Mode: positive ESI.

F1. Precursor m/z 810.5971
Big peaks (> 30 %) | 627.532 [C39H72NaO4+], 605.551 [C39H73O4+], 184.074, 146.982 [C2H5NaO4P+]
Mid-size peaks (5–30 %) | 810.599 [C44H86NNaO8P+ (precursor)], 751.525 [C41H77NaO8P+ (C3H9N lost)], 467.254 [C23H41NaO6P+]
Small peaks (≤ 5 %) | 628.541, 626.574, 469.270, 265.253
Assignment: The ion is C44H86NNaO8P+. A better scan would help confirm this. (p = 0.92). RT 22.1 min.

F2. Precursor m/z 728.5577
Big peaks (> 30 %) | 392.315 [C24H42NO3+]
Mid-size peaks (5–30 %) | 710.658, 337.340
Small peaks (≤ 5 %) | 392.924, 390.424
Assignment: Best ion formula, uncertain: C41H79NO7P+. A better scan would help confirm this. (p = 0.80). RT 22.1 min.

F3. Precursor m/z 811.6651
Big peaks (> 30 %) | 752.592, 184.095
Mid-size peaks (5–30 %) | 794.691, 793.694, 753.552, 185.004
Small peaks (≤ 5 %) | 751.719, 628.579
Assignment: Best ion formula, uncertain: C47H92N2O6P+. A better scan would help confirm this. RT 22.2 min.

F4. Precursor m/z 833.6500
Big peaks (> 30 %) | 650.585
Mid-size peaks (5–30 %) | 774.578 [C44H82NNaO6P+ (C3H9N lost)], 146.982 [C2H5NaO4P+]
Small peaks (≤ 5 %) | 833.653 [C47H91N2NaO6P+ (precursor)], 610.593
Assignment: Ion C47H91N2NaO6P+, likely [M+Na]+ of C47H91N2O6P; structure open. Likely class: Sphingolipids. (p = 0.82). RT 22.4 min.

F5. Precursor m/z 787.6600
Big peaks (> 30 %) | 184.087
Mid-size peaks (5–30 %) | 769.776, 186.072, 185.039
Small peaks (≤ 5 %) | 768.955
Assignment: Tentatively the lipid SM 40:2;O2 (C45H89N2O6P, [M+H]+). What was isolated is the M+2 isotope of that ion. (p = 0.68). RT 22.4 min.

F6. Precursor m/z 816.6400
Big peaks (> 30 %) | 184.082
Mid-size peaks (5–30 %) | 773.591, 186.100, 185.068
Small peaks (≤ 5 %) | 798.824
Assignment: Best ion formula, uncertain: C46H89NO8P+. What was isolated is the M+2 isotope of that ion. RT 22.4 min.

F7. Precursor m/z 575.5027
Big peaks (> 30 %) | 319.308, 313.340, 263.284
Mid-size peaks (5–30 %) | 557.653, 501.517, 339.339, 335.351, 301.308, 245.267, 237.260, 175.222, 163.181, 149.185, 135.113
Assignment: Best ion formula, uncertain: C37H67O4+. A better scan would help confirm this. RT 22.4 min.

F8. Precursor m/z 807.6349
Big peaks (> 30 %) | 624.569
Mid-size peaks (5–30 %) | 748.563 [C42H80NNaO6P+ (C3H9N lost)], 146.982 [C2H5NaO4P+]
Small peaks (≤ 5 %) | 807.639 [C45H89N2NaO6P+ (precursor)], 602.589, 584.577
Assignment: Tentatively the lipid SM 40:2;O2 (C45H89N2O6P, [M+Na]+). (p = 0.51). RT 22.5 min.

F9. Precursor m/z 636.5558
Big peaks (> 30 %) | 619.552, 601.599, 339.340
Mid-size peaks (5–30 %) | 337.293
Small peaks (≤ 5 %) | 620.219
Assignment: Tentatively the lipid Cer 39:3;O4 (C39H73NO5, [M+H]+). Some main peaks are unassigned, so the spectrum may be mixed. RT 22.5 min.

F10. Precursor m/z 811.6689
Big peaks (> 30 %) | 184.063 [C11H8N2O+•]
Mid-size peaks (5–30 %) | 793.734, 752.662, 751.688
Assignment: Ion C47H92N2O6P+, likely [M+H]+ of C47H91N2O6P; structure open. A better scan would help confirm this. (p = 0.84). RT 22.5 min.

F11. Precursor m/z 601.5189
Big peaks (> 30 %) | 601.519 [C39H69O4+ (precursor)], 95.085 [C7H11+]
Mid-size peaks (5–30 %) | 545.494 [C36H65O3+ (C3H4O lost)], 527.483 [C36H63O2+ (C3H6O2 lost)], 265.253 [C18H33O+], 263.237 [C18H31O+], 149.133 [C11H17+], 137.133 [C10H17+], 135.117 [C10H15+], 123.117 [C9H15+], 121.101 [C9H13+], 109.101 [C8H13+], 97.101 [C7H13+], 93.070 [C7H9+]
Assignment: Best ion formula, uncertain: C39H69O4+. (p = 0.85). RT 22.5 min.

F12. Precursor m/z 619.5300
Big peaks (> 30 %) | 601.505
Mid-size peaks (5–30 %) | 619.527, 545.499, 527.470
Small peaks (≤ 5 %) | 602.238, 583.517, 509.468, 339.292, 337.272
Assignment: Best ion formula, uncertain: C39H71O5+. A better scan would help confirm this. Some main peaks are unassigned, so the spectrum may be mixed. RT 22.6 min.

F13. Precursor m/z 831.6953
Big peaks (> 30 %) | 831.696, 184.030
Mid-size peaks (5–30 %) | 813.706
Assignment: Best ion formula, uncertain: C47H96N2O7P+. A better scan would help confirm this. RT 22.6 min.

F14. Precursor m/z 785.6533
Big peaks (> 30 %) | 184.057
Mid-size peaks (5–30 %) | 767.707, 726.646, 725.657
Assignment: Best ion formula, uncertain: C45H90N2O6P+. Some main peaks are unassigned, so the spectrum may be mixed. RT 22.7 min.

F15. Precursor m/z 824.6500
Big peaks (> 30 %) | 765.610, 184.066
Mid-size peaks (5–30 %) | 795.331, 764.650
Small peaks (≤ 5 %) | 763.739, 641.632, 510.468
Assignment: Best ion formula, uncertain: C48H91NO7P+. A better scan would help confirm this. (p = 0.74). RT 22.7 min.

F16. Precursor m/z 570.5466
Big peaks (> 30 %) | 570.548 [C35H72NO4+ (precursor)]
Mid-size peaks (5–30 %) | 272.297, 254.286, 225.222 [C15H29O+], 149.133 [C11H17+], 135.117 [C10H15+], 123.117 [C9H15+], 121.101 [C9H13+], 109.101 [C8H13+], 97.101 [C7H13+], 95.085 [C7H11+]
Small peaks (≤ 5 %) | 137.133 [C10H17+], 111.117 [C8H15+], 107.085 [C8H11+]
Assignment: Best ion formula, uncertain: C35H72NO4+. A better scan would help confirm this. (p = 0.74). RT 22.7 min.

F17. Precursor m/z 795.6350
Big peaks (> 30 %) | 736.562 [C41H80NNaO6P+ (C3H9N lost)], 612.569
Mid-size peaks (5–30 %) | 146.982 [C2H5NaO4P+]
Small peaks (≤ 5 %) | 795.636 [C44H89N2NaO6P+ (precursor)], 613.576, 590.589, 572.576
Assignment: Ion C44H89N2NaO6P+, likely [M+Na]+ of C44H89N2O6P; structure open. Likely class: Sphingolipids. (p = 0.78). RT 22.8 min.

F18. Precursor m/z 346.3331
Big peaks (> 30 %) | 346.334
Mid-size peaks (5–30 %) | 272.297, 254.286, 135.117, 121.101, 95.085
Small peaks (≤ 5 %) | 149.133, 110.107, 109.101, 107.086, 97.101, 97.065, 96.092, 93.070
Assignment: Low-mass fragments fit 135.117 C10H15+, 121.101 C9H13+, 109.101 C8H13+, 107.086 C8H11+, 97.101 C7H13+, 97.065 C6H9O+, 95.085 C7H11+, 93.070 C7H9+. No formula scored well. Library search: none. RT 22.8 min.

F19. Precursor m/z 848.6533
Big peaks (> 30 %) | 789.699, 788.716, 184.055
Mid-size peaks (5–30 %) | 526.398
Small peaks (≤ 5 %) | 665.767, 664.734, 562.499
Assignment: Best ion formula, uncertain: C50H91NO7P+. A better scan would help confirm this. Some main peaks are unassigned, so the spectrum may be mixed. RT 22.8 min.

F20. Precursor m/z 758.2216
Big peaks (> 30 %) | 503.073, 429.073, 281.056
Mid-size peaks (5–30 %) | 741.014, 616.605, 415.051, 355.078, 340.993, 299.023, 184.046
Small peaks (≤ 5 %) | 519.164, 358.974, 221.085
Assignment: Reads as siloxane background ion. A better scan would help confirm this. (p = 0.93). RT 22.8 min.

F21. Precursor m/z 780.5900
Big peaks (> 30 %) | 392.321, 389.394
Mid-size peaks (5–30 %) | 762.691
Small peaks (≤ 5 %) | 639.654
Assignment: The ion is C45H83NO7P+. Likely class: Glycerophospholipids. A better scan would help confirm this. (p = 0.98). RT 22.8 min.

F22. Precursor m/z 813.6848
Big peaks (> 30 %) | 184.052
Mid-size peaks (5–30 %) | 795.768, 754.620, 753.628 [C44H86N2O5P+ (C3H8O lost)]
Small peaks (≤ 5 %) | 794.772, 783.494, 185.057
Assignment: Likely the lipid SM 42:2;O2 (C47H93N2O6P, [M+H]+). (p = 0.77). RT 22.8 min.

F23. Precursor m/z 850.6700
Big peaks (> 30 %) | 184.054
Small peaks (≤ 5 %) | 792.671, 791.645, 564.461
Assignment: Best ion formula, uncertain: C50H93NO7P+. A better scan would help confirm this. RT 22.9 min.

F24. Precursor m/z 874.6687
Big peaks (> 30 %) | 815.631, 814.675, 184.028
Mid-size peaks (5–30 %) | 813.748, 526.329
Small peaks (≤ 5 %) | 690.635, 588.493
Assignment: Best ion formula, uncertain: C52H93NO7P+. A better scan would help confirm this. RT 23.0 min.

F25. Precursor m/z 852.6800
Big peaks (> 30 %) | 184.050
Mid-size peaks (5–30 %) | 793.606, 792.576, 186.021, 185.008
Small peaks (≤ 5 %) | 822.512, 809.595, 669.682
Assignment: Best ion formula, uncertain: C50H95NO7P+. A better scan would help confirm this. (p = 0.82). RT 23.0 min.

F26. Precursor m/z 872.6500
Big peaks (> 30 %) | 813.578 [C47H83NaO7P+ (C3H9N lost)], 689.584
Mid-size peaks (5–30 %) | 872.652 [C50H92NNaO7P+ (precursor)], 667.603, 146.982 [C2H5NaO4P+]
Assignment: Ion C50H92NNaO7P+, likely [M+Na]+ of C50H92NO7P; structure open. Likely class: Glycerophospholipids. (p = 0.97). RT 23.0 min.

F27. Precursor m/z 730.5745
Big peaks (> 30 %) | 392.279 [C23H38NO4+]
Mid-size peaks (5–30 %) | 712.636, 339.284
Small peaks (≤ 5 %) | 393.034
Assignment: Ion C41H81NO7P+, likely [M+H]+ of C41H80NO7P; structure open. Likely class: Glycerophospholipids. (p = 0.82). RT 23.1 min.

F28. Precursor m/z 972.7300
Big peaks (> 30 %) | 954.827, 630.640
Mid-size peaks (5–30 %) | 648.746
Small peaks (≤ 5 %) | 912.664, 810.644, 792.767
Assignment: Best ion formula, uncertain: C54H102NO13+. A better scan would help confirm this. Some main peaks are unassigned, so the spectrum may be mixed. RT 23.1 min.

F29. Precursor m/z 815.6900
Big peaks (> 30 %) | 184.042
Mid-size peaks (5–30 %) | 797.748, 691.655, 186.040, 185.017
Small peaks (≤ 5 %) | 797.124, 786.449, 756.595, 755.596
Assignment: Best ion formula, uncertain: C47H94N2O6P+. What was isolated is the M+2 isotope of that ion. RT 23.1 min.

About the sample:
MS platform: LTQ Velos ETD
Method: LC-MS/MS lipidomics positive mode
Run type: pooled QC
Study: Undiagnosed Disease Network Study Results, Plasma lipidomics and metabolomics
